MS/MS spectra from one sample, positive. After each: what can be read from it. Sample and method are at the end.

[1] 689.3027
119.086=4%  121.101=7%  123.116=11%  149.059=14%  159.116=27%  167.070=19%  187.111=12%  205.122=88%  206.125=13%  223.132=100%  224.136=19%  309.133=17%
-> Best ion formula, uncertain: C32H49O16+. RT = 112 s.
Assigned peaks: m/z 309.133 C16H21O6+ | m/z 223.132 C13H19O3+ | m/z 205.122 C13H17O2+ | m/z 187.111 C13H15O+ | m/z 167.070 C9H11O3+ | m/z 159.116 C12H15+ | m/z 149.059 C9H9O2+ | m/z 123.116 C9H15+ | m/z 121.101 C9H13+ | m/z 119.086 C9H11+

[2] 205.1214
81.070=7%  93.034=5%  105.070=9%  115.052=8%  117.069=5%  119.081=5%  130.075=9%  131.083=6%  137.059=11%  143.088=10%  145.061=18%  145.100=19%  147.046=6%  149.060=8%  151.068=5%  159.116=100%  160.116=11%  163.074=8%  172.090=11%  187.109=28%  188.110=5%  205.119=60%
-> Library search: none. Tentative formulas, best first: C13H17O2+ (score 0.91, explains 49%). Assuming C13H17O2+: main product ions: 163.074 C10H11O2+, 159.116 C12H15+, 149.060 C9H9O2+, 145.100 C11H13+, 137.059 C8H9O2+, 131.083 C10H11+, 117.069 C9H9+, 105.070 C8H9+, 93.034 C6H5O+, 81.070 C6H9+. Losses from the precursor: CH2O2 to 159.116, C2H4O2 to 145.100, C5H8 to 137.059. RT = 113 s

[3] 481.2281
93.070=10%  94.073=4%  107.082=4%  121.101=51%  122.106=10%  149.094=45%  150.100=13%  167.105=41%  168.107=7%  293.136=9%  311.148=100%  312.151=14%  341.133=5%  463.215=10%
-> Ion formula C21H37O12+; adduct and structure open. RT = 124 s.
Assigned peaks: m/z 463.215 C21H35O11+ loss of H2O | m/z 167.105 C10H15O2+ | m/z 149.094 C10H13O+ | m/z 121.101 C9H13+ | m/z 93.070 C7H9+

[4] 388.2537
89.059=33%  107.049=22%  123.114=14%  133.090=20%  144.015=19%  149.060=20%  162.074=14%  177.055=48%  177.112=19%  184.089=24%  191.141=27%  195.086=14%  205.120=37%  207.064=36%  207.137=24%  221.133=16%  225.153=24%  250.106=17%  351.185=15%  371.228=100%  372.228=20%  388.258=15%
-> Likely Octaethylene glycol, OCCOCCOCCOCCOCCOCCOCCOCCO (C16H34O9, [M+NH4]+). Class: Organooxygen compounds. This scan alone may not settle the call. RT = 112 s.
Assigned peaks: m/z 371.228 C16H35O9+ loss of NH3 | m/z 207.137 C13H19O2+ loss of C3H19NO7 | m/z 205.120 C13H17O2+ loss of C3H21NO7 | m/z 195.086 C7H15O6+ loss of C9H23NO3 | m/z 191.141 C13H19O+ loss of C3H19NO8 | m/z 177.112 C8H17O4+ (*CCOCCOCCOCCO) | m/z 177.055 C10H9O3+ | m/z 149.060 C9H9O2+ | m/z 107.049 C7H7O+ | m/z 89.059 C4H9O2+ (*CCOCCO)
Chance of each structure for C16H34O9 [M+NH4]+: Octaethylene glycol, OCCOCCOCCOCCOCCOCCOCCOCCO 85% | none of these 15%

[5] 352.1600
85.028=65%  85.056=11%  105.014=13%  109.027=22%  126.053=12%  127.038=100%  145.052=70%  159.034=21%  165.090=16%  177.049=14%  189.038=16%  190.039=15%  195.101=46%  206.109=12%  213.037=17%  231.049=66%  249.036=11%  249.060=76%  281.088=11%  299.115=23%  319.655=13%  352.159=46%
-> Ion formula C14H26NO9+; adduct and structure open. This scan alone may not settle the call. RT = 124 s.
Assigned peaks: m/z 352.159 C14H26NO9+ (precursor) | m/z 249.060 C9H13O8+ loss of C5H13NO | m/z 195.101 C11H15O3+ loss of C3H11NO6 | m/z 189.038 C7H9O6+ loss of C7H17NO3 | m/z 165.090 C10H13O2+ loss of C4H13NO7 | m/z 127.038 C6H7O3+ | m/z 109.027 C6H5O2+ | m/z 85.028 C4H5O2+

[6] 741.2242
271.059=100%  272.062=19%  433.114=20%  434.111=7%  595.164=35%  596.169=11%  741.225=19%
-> C33H41O19+; most likely C33H40O19 as [M+H]+. No structure assigned. RT = 121 s.
Assigned peaks: m/z 741.225 C33H41O19+ (precursor) | m/z 595.164 C27H31O15+ loss of C6H10O4 | m/z 271.059 C15H11O5+

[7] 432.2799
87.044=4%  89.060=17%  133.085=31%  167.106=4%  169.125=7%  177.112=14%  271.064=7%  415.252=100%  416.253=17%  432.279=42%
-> Likely Nonaethylene glycol, OCCOCCOCCOCCOCCOCCOCCOCCOCCO (C18H38O10, [M+NH4]+). RT = 119 s.
Assigned peaks: m/z 432.279 C18H42NO10+ (precursor) | m/z 415.252 C18H39O10+ loss of NH3 | m/z 177.112 C8H17O4+ (*CCOCCOCCOCCO) | m/z 167.106 C10H15O2+ | m/z 133.085 C6H13O3+ (*CCOCCOCCO) | m/z 89.060 C4H9O2+ (*CCOCCO) | m/z 87.044 C4H7O2+
Chance of each structure for C18H38O10 [M+NH4]+: Nonaethylene glycol, OCCOCCOCCOCCOCCOCCOCCOCCOCCO 84% | none of these 16%

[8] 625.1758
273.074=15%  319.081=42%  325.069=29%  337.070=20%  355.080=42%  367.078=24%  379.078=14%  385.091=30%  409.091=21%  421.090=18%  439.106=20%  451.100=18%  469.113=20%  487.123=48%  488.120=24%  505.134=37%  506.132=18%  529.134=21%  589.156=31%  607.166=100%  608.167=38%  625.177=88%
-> Ion formula C28H33O16+; adduct and structure open. This scan alone may not settle the call. RT = 116 s.
Assigned peaks: m/z 625.177 C28H33O16+ (precursor) | m/z 607.166 C28H31O15+ loss of H2O | m/z 589.156 C28H29O14+ loss of 2 H2O | m/z 529.134 C26H25O12+ loss of C2H8O4 | m/z 505.134 C24H25O12+ loss of C4H8O4 | m/z 487.123 C24H23O11+ loss of C4H10O5 | m/z 469.113 C17H25O15+ loss of C11H8O | m/z 439.106 C16H23O14+ loss of C12H10O2 | m/z 385.091 C20H17O8+ | m/z 367.078 C20H15O7+ | m/z 355.080 C19H15O7+ | m/z 337.070 C19H13O6+ | m/z 325.069 C18H13O6+ | m/z 319.081 C16H15O7+ | m/z 273.074 C15H13O5+

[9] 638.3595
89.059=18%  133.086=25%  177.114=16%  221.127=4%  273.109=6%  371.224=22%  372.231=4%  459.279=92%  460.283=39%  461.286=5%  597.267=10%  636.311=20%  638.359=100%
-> Best ion formula, uncertain: C26H56NO16+. RT = 119 s.
Assigned peaks: m/z 638.359 C26H56NO16+ (precursor) | m/z 459.279 C20H43O11+ loss of C6H13NO5 | m/z 371.224 C16H35O9+ | m/z 273.109 C16H17O4+ | m/z 133.086 C6H13O3+ | m/z 89.059 C4H9O2+
Chance of each structure for C26H52O16 [M+NH4]+: OCCOCCOCCOCCOCCOCCOCCOCCOCCOCCOC1OC(CO)C(O)C(O)C1O (in silico) 13% | none of these 87%

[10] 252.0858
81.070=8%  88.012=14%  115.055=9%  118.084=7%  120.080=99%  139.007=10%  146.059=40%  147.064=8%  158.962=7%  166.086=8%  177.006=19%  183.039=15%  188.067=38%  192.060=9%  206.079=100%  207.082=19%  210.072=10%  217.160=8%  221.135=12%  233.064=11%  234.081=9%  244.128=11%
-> Likely n-carboxyacetyl-d-phenylalanine, O=C(O)CC(=O)NC(Cc1ccccc1)C(=O)O (C12H13NO5, [M+H]+). RT = 123 s.
Assigned peaks: m/z 206.079 C11H12NO3+ loss of CH2O2 | m/z 166.086 C9H12NO2+ (*NC(Cc1ccccc1)C(=O)O) | m/z 146.059 C9H8NO+ loss of C3H6O4 | m/z 120.080 C8H10N+ phenylalanine immonium | m/z 115.055 C9H7+ loss of C3H7NO5 | m/z 81.070 C6H9+ loss of C6H5NO5
Chance of each structure for C12H13NO5 [M+H]+: n-carboxyacetyl-d-phenylalanine, O=C(O)CC(=O)NC(Cc1ccccc1)C(=O)O 70% | none of these 30%

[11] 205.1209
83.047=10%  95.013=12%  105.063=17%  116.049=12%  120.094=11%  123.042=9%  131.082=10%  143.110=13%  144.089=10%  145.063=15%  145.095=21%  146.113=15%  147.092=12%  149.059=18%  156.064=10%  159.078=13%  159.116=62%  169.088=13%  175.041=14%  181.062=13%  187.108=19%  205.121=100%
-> Best ion formula, uncertain: C13H17O2+. RT = 114 s

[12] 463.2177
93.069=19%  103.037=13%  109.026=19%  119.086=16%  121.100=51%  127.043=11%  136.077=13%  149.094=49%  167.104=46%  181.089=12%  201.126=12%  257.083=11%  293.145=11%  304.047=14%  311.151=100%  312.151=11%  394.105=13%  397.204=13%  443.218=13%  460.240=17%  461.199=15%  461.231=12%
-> Best ion formula, uncertain: C21H35O11+. This scan alone may not settle the call. RT = 124 s

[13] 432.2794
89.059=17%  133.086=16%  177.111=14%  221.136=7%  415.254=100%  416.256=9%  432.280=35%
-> Likely Nonaethylene glycol, OCCOCCOCCOCCOCCOCCOCCOCCOCCO (C18H38O10, [M+NH4]+). Class: Organooxygen compounds. RT = 120 s.
Assigned peaks: m/z 432.280 C18H42NO10+ (precursor) | m/z 415.254 C18H39O10+ loss of NH3 | m/z 221.136 C10H21O5+ (*CCOCCOCCOCCOCCO) | m/z 177.111 C8H17O4+ (*CCOCCOCCOCCO) | m/z 133.086 C6H13O3+ (*CCOCCOCCO) | m/z 89.059 C4H9O2+ (*CCOCCO)
Chance of each structure for C18H38O10 [M+NH4]+: Nonaethylene glycol, OCCOCCOCCOCCOCCOCCOCCOCCOCCO 85% | none of these 15%

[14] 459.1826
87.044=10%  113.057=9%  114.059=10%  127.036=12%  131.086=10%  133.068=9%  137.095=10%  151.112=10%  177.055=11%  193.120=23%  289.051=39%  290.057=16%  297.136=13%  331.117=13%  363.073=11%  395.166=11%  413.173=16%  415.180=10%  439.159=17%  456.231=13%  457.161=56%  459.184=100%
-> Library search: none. No confident formula. Losses from the precursor: CH2O2 to 413.173, CH2O2 + H2O to 395.166. Small ions: 87.044 C4H7O2+. RT = 115 s

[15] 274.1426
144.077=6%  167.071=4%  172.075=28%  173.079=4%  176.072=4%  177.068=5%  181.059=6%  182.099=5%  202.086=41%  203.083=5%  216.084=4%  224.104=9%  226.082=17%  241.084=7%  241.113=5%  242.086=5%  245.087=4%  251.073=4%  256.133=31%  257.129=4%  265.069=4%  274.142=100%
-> Ion formula C16H20NO3+; adduct and structure open. This scan alone may not settle the call. RT = 116 s.
Assigned peaks: m/z 274.142 C16H20NO3+ (precursor) | m/z 256.133 C16H18NO2+ loss of H2O | m/z 203.083 C16H11+ loss of H9NO3 | m/z 202.086 C12H12NO2+ loss of C4H8O | m/z 177.068 C14H9+ loss of C2H11NO3 | m/z 176.072 C10H10NO2+ loss of C6H10O | m/z 172.075 C11H10NO+ loss of C5H10O2 | m/z 167.071 C9H11O3+ loss of C7H9N
Chance of each structure: Edulinine, COc1c(CC(O)C(C)(C)O)c(=O)n(C)c2ccccc12 as [M+H-H2O]+ 28% | COc1c(CC2OC2(C)C)c(=O)n(C)c2ccccc12 as [M+H]+ 12% | Orijanone, COc1c(CC(=O)C(C)C)c(=O)n(C)c2ccccc12 as [M+H]+ 11% | C=C(C)C(O)Cc1c(OC)c2ccccc2n(C)c1=O as [M+H]+ 6% | none of these 43%

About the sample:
Source: Citrus sinensis
Acquired on: maXis 4G
Extract: ethanol (100%)
Material: leaf
Project: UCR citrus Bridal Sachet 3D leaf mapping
